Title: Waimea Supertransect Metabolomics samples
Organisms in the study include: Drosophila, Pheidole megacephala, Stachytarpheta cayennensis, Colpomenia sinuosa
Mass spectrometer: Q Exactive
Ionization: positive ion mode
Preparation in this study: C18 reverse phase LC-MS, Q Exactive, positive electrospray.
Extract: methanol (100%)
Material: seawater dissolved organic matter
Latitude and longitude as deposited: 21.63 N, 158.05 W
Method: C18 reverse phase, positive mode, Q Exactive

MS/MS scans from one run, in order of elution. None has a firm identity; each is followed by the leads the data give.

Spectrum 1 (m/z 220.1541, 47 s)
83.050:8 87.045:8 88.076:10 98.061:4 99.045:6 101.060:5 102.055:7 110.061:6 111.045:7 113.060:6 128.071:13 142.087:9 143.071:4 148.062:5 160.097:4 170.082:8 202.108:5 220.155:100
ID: Likely formula C10H21NO4 ([M+H]+, ion C10H22NO4+).
Annotated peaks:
  83.050 = C5H7O+
  87.045 = C4H7O2+
  88.076 = C4H10NO+
  98.061 = C5H8NO+
  99.045 = C5H7O2+
  101.060 = C5H9O2+
  102.055 = C4H8NO2+
  110.061 = C6H8NO+
  111.045 = C6H7O2+
  113.060 = C6H9O2+
  142.087 = C7H12NO2+ loss of C3H10O2
  143.071 = C7H11O3+ loss of C3H11NO
  148.062 = C5H10NO4+ loss of C5H12
  160.097 = C7H14NO3+ loss of C3H8O
  220.155 = C10H22NO4+ (precursor)

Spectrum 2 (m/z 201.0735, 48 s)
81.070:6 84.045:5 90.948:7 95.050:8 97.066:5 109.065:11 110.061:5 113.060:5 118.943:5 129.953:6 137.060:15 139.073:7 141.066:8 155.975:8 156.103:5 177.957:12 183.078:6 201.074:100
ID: Reads as inorganic or metal-containing ion. This scan alone may not settle the call.

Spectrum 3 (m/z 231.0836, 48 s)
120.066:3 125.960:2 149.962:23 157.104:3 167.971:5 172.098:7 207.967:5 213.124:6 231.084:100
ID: Best ion formula, uncertain: C8H16NaO6+. Another ion of the same compound would help confirm this.

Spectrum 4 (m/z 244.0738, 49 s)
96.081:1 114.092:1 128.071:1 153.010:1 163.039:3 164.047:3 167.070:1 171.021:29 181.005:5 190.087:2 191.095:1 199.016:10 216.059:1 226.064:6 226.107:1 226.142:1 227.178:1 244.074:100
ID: Best ion formula, uncertain: C11H15ClNO3+.
Annotated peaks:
  164.047 = C6H11ClNO2+ loss of C5H4O
  171.021 = C8H8ClO2+ loss of C3H7NO
  181.005 = C9H6ClO2+ loss of C2H9NO
  190.087 = C11H12NO2+ loss of H3ClO
  199.016 = C9H8ClO3+ loss of C2H7N
  226.064 = C11H13ClNO2+ loss of H2O
  244.074 = C11H15ClNO3+ (precursor)

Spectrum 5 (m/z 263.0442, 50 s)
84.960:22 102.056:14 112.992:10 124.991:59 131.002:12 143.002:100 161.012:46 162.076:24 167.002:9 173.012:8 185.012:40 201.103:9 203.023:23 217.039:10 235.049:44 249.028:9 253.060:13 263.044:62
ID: Probably not a sample metabolite as such: calcium adduct ion, CaC8H15O7+.

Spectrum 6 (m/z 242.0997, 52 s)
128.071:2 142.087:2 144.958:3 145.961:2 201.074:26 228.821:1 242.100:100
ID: Best ion formula, uncertain: C9H17NNaO5+. This scan alone may not settle the call.
Annotated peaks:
  128.071 = C6H10NO2+
  142.087 = C7H12NO2+
  201.074 = C7H14NaO5+ loss of C2H3N
  242.100 = C9H17NNaO5+ (precursor)

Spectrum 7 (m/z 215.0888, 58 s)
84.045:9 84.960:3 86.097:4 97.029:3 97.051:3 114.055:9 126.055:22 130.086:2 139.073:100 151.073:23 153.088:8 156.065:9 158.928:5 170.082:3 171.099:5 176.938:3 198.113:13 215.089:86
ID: Likely formula C8H16O5 ([M+Na]+, ion C8H16NaO5+). Another ion of the same compound would help confirm this.
Annotated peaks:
  139.073 = C6H12NaO2+ loss of C2H4O3
  151.073 = C7H12NaO2+ loss of CH2O2 + H2O
  153.088 = C7H14NaO2+ loss of CH2O3
  171.099 = C7H16NaO3+ loss of CO2
  215.089 = C8H16NaO5+ (precursor)

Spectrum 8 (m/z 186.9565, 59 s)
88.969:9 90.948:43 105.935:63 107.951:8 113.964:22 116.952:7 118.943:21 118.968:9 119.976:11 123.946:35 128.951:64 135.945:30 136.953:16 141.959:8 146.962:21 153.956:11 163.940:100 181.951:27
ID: Reads as inorganic or metal-containing ion.

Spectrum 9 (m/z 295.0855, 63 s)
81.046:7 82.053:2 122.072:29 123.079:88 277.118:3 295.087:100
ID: Likely formula C12H14N4O3S ([M+H]+, ion C12H15N4O3S+).
Ranked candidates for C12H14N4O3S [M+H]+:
  Cc1ncc(Cn2c(C)c(CC(=O)O)sc2=O)c(N)n1 (in silico): 14%
  Cc1ncc(C[n+]2csc(C(O)C(=O)[O-])c2C)c(N)n1 (in silico): 3%
  none of these: 83%
Annotated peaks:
  81.046 = C4H5N2+
  122.072 = C6H8N3+
  123.079 = C6H9N3+•
  295.087 = C12H15N4O3S+ (precursor)

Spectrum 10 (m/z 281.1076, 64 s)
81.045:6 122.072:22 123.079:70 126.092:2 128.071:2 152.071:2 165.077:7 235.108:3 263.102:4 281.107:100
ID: [M+H]+ of C12H16N4O2S; best candidate, uncertain: Cc1ncc(Cn2c(C)c(CCO)sc2=O)c(N)n1.
Ranked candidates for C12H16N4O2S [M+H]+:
  Cc1ncc(Cn2c(C)c(CCO)sc2=O)c(N)n1: 65%
  none of these: 35%
Annotated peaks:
  81.045 = C4H5N2+
  122.072 = C6H8N3+
  123.079 = C6H9N3+•
  165.077 = C7H9N4O+
  281.107 = C12H17N4O2S+ (precursor)

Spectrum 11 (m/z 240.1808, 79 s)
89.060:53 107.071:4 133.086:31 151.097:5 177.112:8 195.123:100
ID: Likely 3,6,9,12-Tetraoxatetradecan-1-ol, CCOCCOCCOCCOCCO (C10H22O5, [M+NH4]+). Likely class: Organooxygen compounds.
Ranked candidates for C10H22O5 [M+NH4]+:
  3,6,9,12-Tetraoxatetradecan-1-ol, CCOCCOCCOCCOCCO: 73%
  none of these: 27%
Annotated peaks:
  89.060 = C4H9O2+
  151.097 = C6H15O4+ (*OCCOCCOCCO)
  177.112 = C8H17O4+ loss of C2H9NO
  195.123 = C8H19O5+ loss of C2H7N

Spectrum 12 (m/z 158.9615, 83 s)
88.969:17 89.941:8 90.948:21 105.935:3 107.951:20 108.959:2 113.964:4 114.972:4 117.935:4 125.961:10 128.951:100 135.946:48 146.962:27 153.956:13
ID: Reads as inorganic or metal-containing ion.

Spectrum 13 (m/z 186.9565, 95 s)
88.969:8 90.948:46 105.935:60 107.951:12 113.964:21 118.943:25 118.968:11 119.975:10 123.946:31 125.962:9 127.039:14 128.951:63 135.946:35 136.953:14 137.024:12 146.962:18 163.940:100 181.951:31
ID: Reads as inorganic or metal-containing ion.

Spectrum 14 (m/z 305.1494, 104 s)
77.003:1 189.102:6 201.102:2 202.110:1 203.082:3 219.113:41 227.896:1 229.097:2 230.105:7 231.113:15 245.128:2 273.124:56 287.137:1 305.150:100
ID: Best ion formula, uncertain: C16H21N2O4+. The call may need more than this one scan.
Annotated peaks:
  189.102 = C11H13N2O+
  203.082 = C11H11N2O2+
  219.113 = C12H15N2O2+ loss of C4H6O2
  230.105 = C13H14N2O2+•
  231.113 = C13H15N2O2+ loss of C3H6O2
  245.128 = C14H17N2O2+ loss of C2H4O2
  273.124 = C15H17N2O3+ loss of CH4O
  305.150 = C16H21N2O4+ (precursor)

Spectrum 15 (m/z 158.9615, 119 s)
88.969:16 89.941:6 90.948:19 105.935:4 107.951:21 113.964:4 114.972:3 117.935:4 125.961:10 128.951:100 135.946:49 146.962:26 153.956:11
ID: Reads as inorganic or metal-containing ion.

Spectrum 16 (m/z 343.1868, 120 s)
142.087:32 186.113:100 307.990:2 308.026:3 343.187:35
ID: Best ion formula, uncertain: C16H27N2O6+.
Annotated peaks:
  142.087 = C7H12NO2+
  186.113 = C9H16NO3+
  343.187 = C16H27N2O6+ (precursor)

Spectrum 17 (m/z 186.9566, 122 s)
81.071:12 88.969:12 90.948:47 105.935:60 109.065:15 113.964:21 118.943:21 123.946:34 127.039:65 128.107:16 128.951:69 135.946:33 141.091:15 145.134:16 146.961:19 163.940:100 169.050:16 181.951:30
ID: Reads as inorganic or metal-containing ion.

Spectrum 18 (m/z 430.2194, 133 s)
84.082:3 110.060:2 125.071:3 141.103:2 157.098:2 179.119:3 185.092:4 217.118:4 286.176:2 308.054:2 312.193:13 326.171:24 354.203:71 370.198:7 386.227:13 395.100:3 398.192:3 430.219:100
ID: Tentative formulas, best first: C19H32N3O8+, score 0.17.

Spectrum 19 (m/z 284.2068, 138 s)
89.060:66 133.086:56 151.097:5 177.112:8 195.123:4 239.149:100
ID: [M+NH4]+ of C12H26O6; best candidate, uncertain: 3,6,9,12,15-Pentaoxaheptadecan-1-ol, CCOCCOCCOCCOCCOCCO. Likely class: Organooxygen compounds.
Ranked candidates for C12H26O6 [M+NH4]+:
  3,6,9,12,15-Pentaoxaheptadecan-1-ol, CCOCCOCCOCCOCCOCCO: 55%
  none of these: 45%
Annotated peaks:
  89.060 = C4H9O2+
  133.086 = C6H13O3+
  151.097 = C6H15O4+
  195.123 = C8H19O5+ loss of C4H11NO
  239.149 = C10H23O6+ loss of C2H7N

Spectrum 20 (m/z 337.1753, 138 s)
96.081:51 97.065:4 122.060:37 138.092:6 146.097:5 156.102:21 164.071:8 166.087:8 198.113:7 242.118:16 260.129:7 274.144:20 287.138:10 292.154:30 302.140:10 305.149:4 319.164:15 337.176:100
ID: Best ion formula, uncertain: C17H25N2O5+.
Annotated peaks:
  96.081 = C6H10N+
  97.065 = C6H9O+
  122.060 = C7H8NO+
  138.092 = C8H12NO+
  146.097 = C10H12N+
  156.102 = C8H14NO2+
  164.071 = C9H10NO2+
  166.087 = C9H12NO2+
  198.113 = C10H16NO3+
  242.118 = C15H16NO2+ loss of C2H9NO3
  260.129 = C15H18NO3+ loss of C2H7NO2
  274.144 = C16H20NO3+ loss of CH5NO2
  292.154 = C16H22NO4+ loss of CH3NO
  302.140 = C17H20NO4+ loss of H2O + NH3
  337.176 = C17H25N2O5+ (precursor)

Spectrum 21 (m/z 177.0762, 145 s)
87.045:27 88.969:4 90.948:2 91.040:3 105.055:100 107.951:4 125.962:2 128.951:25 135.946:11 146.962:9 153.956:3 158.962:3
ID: Likely formula C7H12O5 ([M+H]+, ion C7H13O5+).
Ranked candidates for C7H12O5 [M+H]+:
  2-(3-hydroxybutanoyloxy)propanoic acid, CC(O)CC(=O)OC(C)C(=O)O (in silico): 8%
  (1-methoxy-1-oxopropan-2-yl) 2-hydroxypropanoate, COC(=O)C(C)OC(=O)C(C)O: 7%
  3-(3-hydroxypropanoyloxy)butanoic acid, CC(CC(=O)O)OC(=O)CCO: 6%
  3-(3-hydroxybutanoyloxy)propanoic acid, CC(O)CC(=O)OCCC(=O)O: 4%
  none of these: 75%
Annotated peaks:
  87.045 = C4H7O2+ loss of C3H6O3
  105.055 = C4H9O3+ loss of C3H4O2

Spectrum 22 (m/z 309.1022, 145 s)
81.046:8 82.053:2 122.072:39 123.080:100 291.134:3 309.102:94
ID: Best ion formula, uncertain: C13H17N4O3S+.
Ranked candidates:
  cycotiamine, CC(=C1CCOC(=O)S1)N(C=O)Cc1cnc(C)nc1N as [M+H]+: 30%
  Cc1ncc(C[n+]2csc(CCOC(=O)O)c2C)c(N)n1 as [M]+ (in silico): 6%
  none of these: 64%
Annotated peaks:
  81.046 = C4H5N2+
  122.072 = C6H8N3+
  123.080 = C6H9N3+•
  309.102 = C13H17N4O3S+ (precursor)

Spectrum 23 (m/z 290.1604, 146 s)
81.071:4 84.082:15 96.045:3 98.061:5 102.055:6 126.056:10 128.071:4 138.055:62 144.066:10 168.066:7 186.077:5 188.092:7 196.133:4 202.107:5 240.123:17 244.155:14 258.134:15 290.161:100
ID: Likely formula C13H23NO6 ([M+H]+, ion C13H24NO6+).
Annotated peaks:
  81.071 = C6H9+
  84.082 = C5H10N+
  96.045 = C5H6NO+
  98.061 = C5H8NO+
  102.055 = C4H8NO2+
  126.056 = C6H8NO2+
  128.071 = C6H10NO2+
  138.055 = C7H8NO2+
  144.066 = C6H10NO3+
  186.077 = C8H12NO4+
  188.092 = C8H14NO4+
  196.133 = C11H18NO2+ loss of C2H6O4
  202.107 = C9H16NO4+ loss of C4H8O2
  240.123 = C12H18NO4+ loss of CH6O2
  244.155 = C12H22NO4+ loss of CH2O2
  258.134 = C12H20NO5+ loss of CH4O
  290.161 = C13H24NO6+ (precursor)

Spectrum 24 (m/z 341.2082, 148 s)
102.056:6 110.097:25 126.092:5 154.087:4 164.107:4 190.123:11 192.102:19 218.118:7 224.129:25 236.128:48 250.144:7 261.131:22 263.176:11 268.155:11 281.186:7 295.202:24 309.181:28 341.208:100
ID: Tentative formulas, best first: C17H29N2O5+, score 0.65. Top candidate: [M+H]+ of C17H28N2O5. Under C17H29N2O5+: fragment formulas: 309.181 C16H25N2O4+, 295.202 C16H27N2O3+, 281.186 C15H25N2O3+, 268.155 C14H22NO4+, 263.176 C15H23N2O2+, 250.144 C14H20NO3+, 236.128 C13H18NO3+, 224.129 C12H18NO3+, 192.102 C11H14NO2+, 190.123 C12H16NO+, 164.107 C10H14NO+, 154.087 C8H12NO2+, 126.092 C7H12NO+, 110.097 C7H12N+, 102.056 C4H8NO2+.

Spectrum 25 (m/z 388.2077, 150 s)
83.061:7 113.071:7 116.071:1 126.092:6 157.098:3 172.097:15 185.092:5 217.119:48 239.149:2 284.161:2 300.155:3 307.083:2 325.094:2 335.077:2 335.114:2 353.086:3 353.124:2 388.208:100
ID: Fragments with one fitting formula: 157.098 C7H13N2O2+, 113.071 C5H9N2O+, 83.061 C4H7N2+. Tentative formulas, best first: C17H30N3O7+, score 0.27.
